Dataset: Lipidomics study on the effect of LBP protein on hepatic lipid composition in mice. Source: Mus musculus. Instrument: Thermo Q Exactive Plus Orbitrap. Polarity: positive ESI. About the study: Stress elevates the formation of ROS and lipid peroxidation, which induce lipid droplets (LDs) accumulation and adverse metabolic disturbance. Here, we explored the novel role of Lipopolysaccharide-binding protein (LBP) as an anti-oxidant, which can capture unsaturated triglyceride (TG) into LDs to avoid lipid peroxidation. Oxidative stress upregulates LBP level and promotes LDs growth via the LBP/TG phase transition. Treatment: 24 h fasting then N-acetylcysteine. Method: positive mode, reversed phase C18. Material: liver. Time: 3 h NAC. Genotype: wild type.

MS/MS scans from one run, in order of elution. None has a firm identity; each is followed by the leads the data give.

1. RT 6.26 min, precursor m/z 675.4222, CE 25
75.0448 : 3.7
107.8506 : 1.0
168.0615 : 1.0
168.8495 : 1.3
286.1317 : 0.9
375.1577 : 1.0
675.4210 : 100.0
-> Likely formula C40H60O7 ([M+Na]+, ion C40H60NaO7+). Another ion of the same compound would help confirm this. Confidence 0.75.

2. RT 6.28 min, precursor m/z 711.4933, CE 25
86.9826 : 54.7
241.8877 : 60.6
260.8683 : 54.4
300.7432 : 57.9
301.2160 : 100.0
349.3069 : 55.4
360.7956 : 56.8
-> Tentative composition C42H67N2O7+. Another ion of the same compound would help confirm this. Much of the strong signal is not assigned to this ion.

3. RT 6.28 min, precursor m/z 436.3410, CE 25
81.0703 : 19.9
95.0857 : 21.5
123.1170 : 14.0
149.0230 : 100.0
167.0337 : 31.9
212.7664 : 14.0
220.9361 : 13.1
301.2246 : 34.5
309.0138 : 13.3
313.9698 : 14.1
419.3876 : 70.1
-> Tentative composition C26H46NO4+. Confidence 0.80.
